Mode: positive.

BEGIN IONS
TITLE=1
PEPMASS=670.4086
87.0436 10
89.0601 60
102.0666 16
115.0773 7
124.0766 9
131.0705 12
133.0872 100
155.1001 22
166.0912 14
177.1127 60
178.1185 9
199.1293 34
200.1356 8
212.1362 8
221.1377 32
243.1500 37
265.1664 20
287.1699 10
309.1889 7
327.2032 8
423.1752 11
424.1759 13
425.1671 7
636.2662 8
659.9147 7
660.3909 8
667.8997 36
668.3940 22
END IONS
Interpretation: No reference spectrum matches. No formula scored well. Low-mass fragments fit 131.0705 C6H11O3+, 124.0766 C7H10NO+, 89.0601 C4H9O2+, 87.0436 C4H7O2+. tR 232 s.

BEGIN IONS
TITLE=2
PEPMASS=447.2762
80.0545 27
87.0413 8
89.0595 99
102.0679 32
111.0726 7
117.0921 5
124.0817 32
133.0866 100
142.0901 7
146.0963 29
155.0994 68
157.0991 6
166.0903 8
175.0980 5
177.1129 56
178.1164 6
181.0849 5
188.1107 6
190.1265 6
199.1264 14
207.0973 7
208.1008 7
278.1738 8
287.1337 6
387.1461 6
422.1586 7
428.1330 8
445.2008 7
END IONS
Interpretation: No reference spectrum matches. No formula scored well. Low-mass fragments fit 146.0963 C10H12N+, 133.0866 C6H13O3+, 89.0595 C4H9O2+. tR 233 s.

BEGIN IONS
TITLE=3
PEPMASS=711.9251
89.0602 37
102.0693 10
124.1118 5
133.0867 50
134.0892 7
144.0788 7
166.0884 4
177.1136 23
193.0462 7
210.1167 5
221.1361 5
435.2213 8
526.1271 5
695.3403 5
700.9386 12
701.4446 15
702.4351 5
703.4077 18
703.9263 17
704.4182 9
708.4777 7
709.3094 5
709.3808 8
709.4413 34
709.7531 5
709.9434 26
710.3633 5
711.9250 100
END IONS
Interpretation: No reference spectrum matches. No formula scored well. Low-mass fragments fit 133.0867 C6H13O3+, 124.1118 C8H14N+, 89.0602 C4H9O2+. tR 233 s.

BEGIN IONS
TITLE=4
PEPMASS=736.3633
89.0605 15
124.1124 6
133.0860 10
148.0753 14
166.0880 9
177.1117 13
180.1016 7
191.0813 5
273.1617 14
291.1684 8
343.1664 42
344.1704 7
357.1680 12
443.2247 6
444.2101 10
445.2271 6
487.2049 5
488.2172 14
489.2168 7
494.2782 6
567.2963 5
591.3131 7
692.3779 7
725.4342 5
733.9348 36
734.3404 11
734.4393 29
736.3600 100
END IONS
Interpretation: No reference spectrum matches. No formula scored well. Low-mass fragments fit 133.0860 C6H13O3+, 124.1124 C8H14N+, 89.0605 C4H9O2+. tR 234 s.

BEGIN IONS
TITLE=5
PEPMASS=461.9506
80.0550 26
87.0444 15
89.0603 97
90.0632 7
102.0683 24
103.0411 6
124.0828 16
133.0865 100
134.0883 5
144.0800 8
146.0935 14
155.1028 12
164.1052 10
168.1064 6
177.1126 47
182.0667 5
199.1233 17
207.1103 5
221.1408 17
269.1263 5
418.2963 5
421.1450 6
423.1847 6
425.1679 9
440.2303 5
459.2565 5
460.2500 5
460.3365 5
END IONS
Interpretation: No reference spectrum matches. No formula scored well. Low-mass fragments fit 133.0865 C6H13O3+, 89.0603 C4H9O2+, 87.0444 C4H7O2+. tR 234 s.

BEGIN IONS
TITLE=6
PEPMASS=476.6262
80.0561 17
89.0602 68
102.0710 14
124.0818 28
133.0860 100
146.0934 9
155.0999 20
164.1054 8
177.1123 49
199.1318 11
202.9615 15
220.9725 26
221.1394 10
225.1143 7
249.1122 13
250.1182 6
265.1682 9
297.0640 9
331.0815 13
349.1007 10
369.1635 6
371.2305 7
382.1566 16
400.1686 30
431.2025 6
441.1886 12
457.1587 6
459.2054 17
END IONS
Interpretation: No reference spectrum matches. No formula scored well. Low-mass fragments fit 133.0860 C6H13O3+, 89.0602 C4H9O2+. tR 236 s.

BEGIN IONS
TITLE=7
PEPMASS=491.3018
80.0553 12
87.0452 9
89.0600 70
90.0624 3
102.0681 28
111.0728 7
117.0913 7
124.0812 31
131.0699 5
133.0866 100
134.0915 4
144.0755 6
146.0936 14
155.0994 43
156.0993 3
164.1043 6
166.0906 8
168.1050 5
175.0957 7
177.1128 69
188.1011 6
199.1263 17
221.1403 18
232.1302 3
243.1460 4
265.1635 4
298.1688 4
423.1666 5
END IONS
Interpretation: Ion formula probably C28H43O7+. A better scan would help confirm this. tR 237 s.
Assigned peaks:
- 117.0913 = C6H13O2+
- 131.0699 = C6H11O3+

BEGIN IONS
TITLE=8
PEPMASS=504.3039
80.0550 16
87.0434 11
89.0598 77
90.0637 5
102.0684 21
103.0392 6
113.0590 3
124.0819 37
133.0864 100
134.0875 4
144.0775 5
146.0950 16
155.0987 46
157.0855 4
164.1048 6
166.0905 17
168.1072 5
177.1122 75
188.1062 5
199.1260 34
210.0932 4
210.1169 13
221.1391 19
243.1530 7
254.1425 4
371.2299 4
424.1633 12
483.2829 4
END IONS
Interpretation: Ion formula probably C21H46NO12+. A better scan would help confirm this. tR 237 s.
Assigned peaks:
- 87.0434 = C4H7O2+
- 89.0598 = C4H9O2+
- 103.0392 = C4H7O3+
- 133.0864 = C6H13O3+
- 157.0855 = C8H13O3+
- 177.1122 = C8H17O4+
- 221.1391 = C10H21O5+

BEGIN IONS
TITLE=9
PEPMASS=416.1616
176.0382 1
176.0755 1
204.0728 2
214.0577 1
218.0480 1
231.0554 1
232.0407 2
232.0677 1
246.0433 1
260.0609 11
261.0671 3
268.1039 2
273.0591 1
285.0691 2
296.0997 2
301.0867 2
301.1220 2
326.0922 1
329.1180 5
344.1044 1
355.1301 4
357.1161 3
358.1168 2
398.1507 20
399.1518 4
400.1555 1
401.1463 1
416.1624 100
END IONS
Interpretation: Ion formula probably C21H23FN3O5+. A better scan would help confirm this. tR 240 s.
Assigned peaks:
- 232.0407 = C12H7FNO3+ loss of C9H16N2O2
- 329.1180 = C19H18FO4+ loss of C2H5N3O
- 344.1044 = C17H15FN3O4+ loss of C4H8O
- 355.1301 = C19H19N2O5+ loss of C2H4FN
- 398.1507 = C21H21FN3O4+ loss of H2O
- 416.1624 = precursor
Candidates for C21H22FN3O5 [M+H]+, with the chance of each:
- 26% COc1c(N2CC3CCC(=O)NC3C2)c(F)cc2c(=O)c(C(=O)O)cn(C3CC3)c12
- 3% COc1c(N2CC3CCNC(=O)C3C2)c(F)cc2c(=O)c(C(=O)O)cn(C3CC3)c12
- 71% none of these

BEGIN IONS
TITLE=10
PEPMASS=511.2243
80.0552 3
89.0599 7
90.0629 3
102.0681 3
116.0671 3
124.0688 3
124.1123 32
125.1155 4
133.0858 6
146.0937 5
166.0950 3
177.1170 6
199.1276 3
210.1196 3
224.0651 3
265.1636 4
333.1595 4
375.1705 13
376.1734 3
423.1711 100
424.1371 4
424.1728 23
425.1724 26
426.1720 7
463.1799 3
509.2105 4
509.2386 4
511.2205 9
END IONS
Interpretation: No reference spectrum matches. No formula scored well. Low-mass fragments fit 124.1123 C8H14N+, 89.0599 C4H9O2+. tR 241 s.

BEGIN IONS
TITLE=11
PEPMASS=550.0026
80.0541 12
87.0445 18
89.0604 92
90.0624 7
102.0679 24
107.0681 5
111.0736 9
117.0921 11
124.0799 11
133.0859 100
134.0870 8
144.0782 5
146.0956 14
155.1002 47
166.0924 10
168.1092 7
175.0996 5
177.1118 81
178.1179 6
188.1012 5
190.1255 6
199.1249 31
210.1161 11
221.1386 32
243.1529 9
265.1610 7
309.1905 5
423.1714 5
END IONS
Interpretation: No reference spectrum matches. No formula scored well. Low-mass fragments fit 89.0604 C4H9O2+, 87.0445 C4H7O2+. tR 241 s.

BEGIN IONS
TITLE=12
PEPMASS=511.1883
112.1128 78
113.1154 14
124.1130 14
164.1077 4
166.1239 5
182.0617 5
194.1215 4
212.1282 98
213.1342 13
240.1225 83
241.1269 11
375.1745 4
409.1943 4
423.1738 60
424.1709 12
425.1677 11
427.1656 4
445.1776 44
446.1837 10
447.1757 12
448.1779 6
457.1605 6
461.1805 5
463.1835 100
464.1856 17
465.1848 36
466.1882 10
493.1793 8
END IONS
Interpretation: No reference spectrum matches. No formula scored well. Mass differences fit CH2O2 to 465.1848. Low-mass fragments fit 124.1130 C8H14N+, 112.1128 C7H14N+. tR 243 s.

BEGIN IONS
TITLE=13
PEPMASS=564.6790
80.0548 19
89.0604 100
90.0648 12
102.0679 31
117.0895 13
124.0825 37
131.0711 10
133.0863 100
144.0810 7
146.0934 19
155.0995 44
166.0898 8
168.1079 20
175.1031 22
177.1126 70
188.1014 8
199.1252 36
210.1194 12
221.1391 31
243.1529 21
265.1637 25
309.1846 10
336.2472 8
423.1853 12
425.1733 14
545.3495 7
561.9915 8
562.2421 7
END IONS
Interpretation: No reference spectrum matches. No formula scored well. Low-mass fragments fit 144.0810 C10H10N+, 133.0863 C6H13O3+, 131.0711 C6H11O3+, 89.0604 C4H9O2+. tR 243 s.

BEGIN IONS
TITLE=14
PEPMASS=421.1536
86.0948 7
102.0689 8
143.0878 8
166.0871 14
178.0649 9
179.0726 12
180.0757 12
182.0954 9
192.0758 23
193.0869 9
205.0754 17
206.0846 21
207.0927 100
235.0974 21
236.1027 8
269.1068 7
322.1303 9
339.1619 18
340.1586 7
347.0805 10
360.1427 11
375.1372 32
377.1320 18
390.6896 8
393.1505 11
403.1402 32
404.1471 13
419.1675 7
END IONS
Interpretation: [M+H]+ of C22H21ClN6O; best candidate, uncertain: Losartan Carboxaldehyde, CCCCc1nc(Cl)c(C=O)n1Cc1ccc(-c2ccccc2-c2nn[nH]n2)cc1. Class: Azoles. tR 244 s.
Assigned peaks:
- 178.0649 = C13H8N+
- 179.0726 = C13H9N+•
- 180.0757 = C6H8N6O+•
- 192.0758 = C7H8N6O+•
- 205.0754 = C14H9N2+
- 206.0846 = C14H10N2+•
- 207.0927 = C14H11N2+
- 235.0974 = C14H11N4+ loss of C8H11ClN2O
- 269.1068 = C19H13N2+ loss of C3H9ClN4O
- 339.1619 = C22H19N4+ loss of H3ClN2O
- 347.0805 = C18H12ClN6+ loss of C4H10O
Candidates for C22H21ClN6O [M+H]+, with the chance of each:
- 58% Losartan Carboxaldehyde, CCCCc1nc(Cl)c(C=O)n1Cc1ccc(-c2ccccc2-c2nn[nH]n2)cc1
- 42% none of these

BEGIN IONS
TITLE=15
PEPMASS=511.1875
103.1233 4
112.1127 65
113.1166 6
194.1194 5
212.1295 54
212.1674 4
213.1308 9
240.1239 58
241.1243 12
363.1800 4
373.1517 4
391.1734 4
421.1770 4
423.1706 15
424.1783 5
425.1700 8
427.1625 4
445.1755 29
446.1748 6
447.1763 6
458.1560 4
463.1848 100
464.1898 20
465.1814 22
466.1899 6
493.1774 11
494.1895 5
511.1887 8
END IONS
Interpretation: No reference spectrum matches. Candidate ion formulas, none certain: C25H32N2NaO6S+ (86% of fragment height). Mass differences fit H2O to 493.1774, CH2O2 to 465.1814, CH4S to 463.1848. Low-mass fragments fit 112.1127 C7H14N+. tR 244 s.

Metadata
Organism or sample type: Homo sapiens
Mass spectrometer: maXis
Study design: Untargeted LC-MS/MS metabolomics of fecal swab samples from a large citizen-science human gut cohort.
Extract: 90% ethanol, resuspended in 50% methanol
Material: feces
Dataset: AmericanGut3K dataset
